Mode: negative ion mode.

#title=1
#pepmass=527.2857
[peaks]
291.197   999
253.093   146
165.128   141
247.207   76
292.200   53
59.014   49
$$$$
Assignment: C27H43O10-; most likely C27H44O10 as [M-H]-. No structure assigned. Confidence 0.86. Energy setting: 27.5.
Peaks: 291.197 = C18H27O3-; 253.093 = C9H17O8-; 247.207 = C17H27O-; 165.128 = C11H17O-; 59.014 = C2H3O2-

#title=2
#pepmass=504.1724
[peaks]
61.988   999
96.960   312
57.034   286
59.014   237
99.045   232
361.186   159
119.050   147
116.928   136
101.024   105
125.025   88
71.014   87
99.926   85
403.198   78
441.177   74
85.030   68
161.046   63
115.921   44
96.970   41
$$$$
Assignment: Small ions: 125.025 C6H5O3-, 101.024 C4H5O3-, 99.045 C5H7O2-, 85.030 C4H5O2-, 71.014 C3H3O2-, 59.014 C2H3O2-, 57.034 C3H5O-. Energy setting: 27.5.

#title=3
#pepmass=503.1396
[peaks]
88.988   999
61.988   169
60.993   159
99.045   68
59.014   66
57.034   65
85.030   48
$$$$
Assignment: Small ions: 99.045 C5H7O2-, 59.014 C2H3O2-, 57.034 C3H5O-. Candidate ion formulas, none certain: C26H23N4O5S- (score 0.31, explains 93%). Energy setting: 27.5.

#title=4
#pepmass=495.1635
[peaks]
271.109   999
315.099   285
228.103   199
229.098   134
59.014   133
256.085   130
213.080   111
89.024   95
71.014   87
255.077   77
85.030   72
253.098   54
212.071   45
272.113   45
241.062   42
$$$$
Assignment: Small ions: 89.024 C3H5O3-, 85.030 C4H5O2-, 71.014 C3H3O2-, 59.014 C2H3O2-. Energy setting: 27.5.

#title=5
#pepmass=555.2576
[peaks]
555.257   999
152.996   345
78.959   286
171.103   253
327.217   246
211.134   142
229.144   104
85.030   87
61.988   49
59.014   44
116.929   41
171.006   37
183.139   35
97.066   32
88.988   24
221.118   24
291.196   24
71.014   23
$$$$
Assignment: Small ions: 171.103 C9H15O3-, 97.066 C6H9O-, 85.030 C4H5O2-, 71.014 C3H3O2-, 59.014 C2H3O2-. Energy setting: 27.5.

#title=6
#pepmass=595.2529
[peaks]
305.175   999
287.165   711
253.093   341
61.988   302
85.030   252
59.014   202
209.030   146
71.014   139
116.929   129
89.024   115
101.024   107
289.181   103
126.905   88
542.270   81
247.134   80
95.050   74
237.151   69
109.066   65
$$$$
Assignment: Small ions: 109.066 C7H9O-, 101.024 C4H5O3-, 95.050 C6H7O-, 89.024 C3H5O3-, 85.030 C4H5O2-, 71.014 C3H3O2-, 59.014 C2H3O2-. Energy setting: 27.5.

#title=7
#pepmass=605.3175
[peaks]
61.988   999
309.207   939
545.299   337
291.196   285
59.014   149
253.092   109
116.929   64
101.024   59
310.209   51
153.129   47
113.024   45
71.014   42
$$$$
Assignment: Tentative composition C29H49O13-. Energy setting: 27.5.

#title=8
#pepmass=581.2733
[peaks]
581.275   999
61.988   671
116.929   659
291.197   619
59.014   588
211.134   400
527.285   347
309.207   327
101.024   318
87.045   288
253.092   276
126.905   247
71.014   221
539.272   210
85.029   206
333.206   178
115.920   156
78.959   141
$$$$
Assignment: Small ions: 101.024 C4H5O3-, 87.045 C4H7O2-, 85.029 C4H5O2-, 71.014 C3H3O2-, 59.014 C2H3O2-. Energy setting: 27.5.

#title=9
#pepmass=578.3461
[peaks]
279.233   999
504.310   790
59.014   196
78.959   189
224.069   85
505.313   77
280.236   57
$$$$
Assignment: Tentatively the lipid LPC 18:2 (C26H50NO7P, [M+CH3COO]-). Confidence 0.50. Energy setting: 27.5.
Peaks: 504.310 = C25H47NO7P- (C3H6O2 lost); 279.233 = C18H31O2-; 224.069 = C7H15NO5P-; 78.959 = O3P-; 59.014 = C2H3O2-

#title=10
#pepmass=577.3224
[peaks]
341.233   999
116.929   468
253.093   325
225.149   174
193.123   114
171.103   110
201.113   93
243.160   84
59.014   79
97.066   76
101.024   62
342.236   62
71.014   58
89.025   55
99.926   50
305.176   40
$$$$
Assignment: Ion formula C28H49O12-; adduct and structure open. Energy setting: 27.5.

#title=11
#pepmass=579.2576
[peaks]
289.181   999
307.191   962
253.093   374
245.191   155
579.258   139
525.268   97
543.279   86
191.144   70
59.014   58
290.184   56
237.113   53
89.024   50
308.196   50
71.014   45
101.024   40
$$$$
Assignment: Small ions: 59.014 C2H3O2-. Energy setting: 27.5.

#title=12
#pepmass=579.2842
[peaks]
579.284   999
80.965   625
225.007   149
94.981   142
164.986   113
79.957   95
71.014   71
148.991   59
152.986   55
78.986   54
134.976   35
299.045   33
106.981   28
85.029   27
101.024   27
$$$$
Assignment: Likely the lipid SQMG 18:2 (C27H48O11S, [M-H]-). Confidence 0.85. Energy setting: 27.5.
Peaks: 579.284 = C27H47O11S- (precursor); 299.045 = C9H15O9S-; 225.007 = C6H9O7S-; 164.986 = C4H5O5S-; 152.986 = C3H5O5S-; 148.991 = C4H5O4S-; 134.976 = C3H3O4S-; 106.981 = C2H3O3S-; 101.024 = C4H5O3-; 94.981 = CH3O3S-; 85.029 = C4H5O2-; 80.965 = HO3S-; 78.986 = CH3O2S-; 71.014 = C3H3O2-

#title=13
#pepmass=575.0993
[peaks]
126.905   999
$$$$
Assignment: Reads as inorganic or metal-containing ion. Confidence 0.80. Energy setting: 27.5.

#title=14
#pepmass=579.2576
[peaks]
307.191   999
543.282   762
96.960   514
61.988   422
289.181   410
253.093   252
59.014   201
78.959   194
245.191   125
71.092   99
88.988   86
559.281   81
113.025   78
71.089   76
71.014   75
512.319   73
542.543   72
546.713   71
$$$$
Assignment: Mass differences fit HCl to 543.282. Small ions: 113.025 C5H5O3-, 71.014 C3H3O2-, 59.014 C2H3O2-. Energy setting: 27.5.

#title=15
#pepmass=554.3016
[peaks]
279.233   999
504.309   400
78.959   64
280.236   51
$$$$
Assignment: Likely the lipid LPC 18:2 (C26H50NO7P, [M+Cl]-). Confidence 0.71. Energy setting: 27.5.
Peaks: 279.233 = C18H31O2-

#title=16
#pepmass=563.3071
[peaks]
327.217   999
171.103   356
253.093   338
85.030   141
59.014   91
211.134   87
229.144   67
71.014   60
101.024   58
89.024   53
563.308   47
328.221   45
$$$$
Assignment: Tentatively the lipid MGMG 18:2;O3 (C27H48O12, [M-H]-). Confidence 0.54. Energy setting: 27.5.
Peaks: 563.308 = C27H47O12- (precursor); 327.217 = C18H31O5-; 253.093 = C9H17O8-; 229.144 = C12H21O4-; 211.134 = C12H19O3-; 171.103 = C9H15O3-; 101.024 = C4H5O3-; 89.024 = C3H5O3-; 85.030 = C4H5O2-; 71.014 = C3H3O2-; 59.014 = C2H3O2-

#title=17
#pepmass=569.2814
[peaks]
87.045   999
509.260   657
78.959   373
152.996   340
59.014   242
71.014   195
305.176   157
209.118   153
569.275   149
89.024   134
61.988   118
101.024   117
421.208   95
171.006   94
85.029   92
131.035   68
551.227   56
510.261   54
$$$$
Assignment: Tentative composition C25H45O14-. Confidence 0.82. Energy setting: 27.5.
Peaks: 421.208 = C19H33O10-; 305.176 = C18H25O4-; 209.118 = C12H17O3-; 131.035 = C5H7O4-; 101.024 = C4H5O3-; 89.024 = C3H5O3-; 87.045 = C4H7O2-; 85.029 = C4H5O2-; 71.014 = C3H3O2-; 59.014 = C2H3O2-

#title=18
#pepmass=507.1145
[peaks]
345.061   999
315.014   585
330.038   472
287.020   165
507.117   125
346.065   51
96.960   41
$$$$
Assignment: [M-H]- of C23H24O13; a weak lead is COc1ccc(-c2oc3cc(OC4OC(CO)C(O)C(O)C4O)c(O)c(O)c3c(=O)c2OC)cc1O or something close to it. Confidence 0.52. Energy setting: 27.5.
Peaks: 507.117 = C23H23O13- (precursor); 345.061 = C17H13O8-

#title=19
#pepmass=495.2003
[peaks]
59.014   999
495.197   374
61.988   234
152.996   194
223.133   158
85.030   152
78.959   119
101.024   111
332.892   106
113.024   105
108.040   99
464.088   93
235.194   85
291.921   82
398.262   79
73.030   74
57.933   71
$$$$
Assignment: Small ions: 101.024 C4H5O3-, 85.030 C4H5O2-, 73.030 C3H5O2-, 59.014 C2H3O2-. Energy setting: 27.5.

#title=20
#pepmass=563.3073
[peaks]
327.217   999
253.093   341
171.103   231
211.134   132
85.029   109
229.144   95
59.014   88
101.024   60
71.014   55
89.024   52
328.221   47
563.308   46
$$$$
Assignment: Ion formula C27H47O12-; adduct and structure open. Energy setting: 27.5.

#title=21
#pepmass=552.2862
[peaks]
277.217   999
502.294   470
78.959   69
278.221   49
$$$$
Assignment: Tentatively the lipid LPC 18:3 (C26H48NO7P, [M+Cl]-). Confidence 0.60. Energy setting: 27.5.
Peaks: 277.217 = C18H29O2-

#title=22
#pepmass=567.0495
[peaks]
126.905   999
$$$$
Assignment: Reads as inorganic or metal-containing ion. Confidence 0.80. Energy setting: 27.5.

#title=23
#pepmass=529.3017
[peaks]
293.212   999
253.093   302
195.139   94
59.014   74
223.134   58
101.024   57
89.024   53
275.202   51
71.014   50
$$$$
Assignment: Tentatively the lipid MGMG 18:3;O (C27H46O10, [M-H]-). Confidence 0.59. Energy setting: 27.5.
Peaks: 293.212 = C18H29O3-; 275.202 = C18H27O2-; 253.093 = C9H17O8-; 223.134 = C13H19O3-; 195.139 = C12H19O2-; 101.024 = C4H5O3-; 89.024 = C3H5O3-; 71.014 = C3H3O2-; 59.014 = C2H3O2-

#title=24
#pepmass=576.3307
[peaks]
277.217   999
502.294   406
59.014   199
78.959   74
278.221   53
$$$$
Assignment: C28H51NO9P-; most likely C26H48NO7P as [M+CH3COO]-. No structure assigned. Confidence 0.85. Energy setting: 27.5.
Peaks: 502.294 = C25H45NO7P- (C3H6O2 lost); 277.217 = C18H29O2-; 78.959 = O3P-; 59.014 = C2H3O2-

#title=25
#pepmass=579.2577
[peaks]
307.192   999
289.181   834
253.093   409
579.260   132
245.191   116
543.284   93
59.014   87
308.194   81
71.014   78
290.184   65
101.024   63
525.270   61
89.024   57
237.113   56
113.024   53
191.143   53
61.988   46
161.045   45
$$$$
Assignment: Small ions: 113.024 C5H5O3-, 101.024 C4H5O3-, 89.024 C3H5O3-, 71.014 C3H3O2-, 59.014 C2H3O2-. Energy setting: 27.5.

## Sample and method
Species named by the depositors: Begonia cucullata
MS platform: Q Exactive
Study: Reference metabolome of Begonia cucullata, several tissues, redundant spectra removed
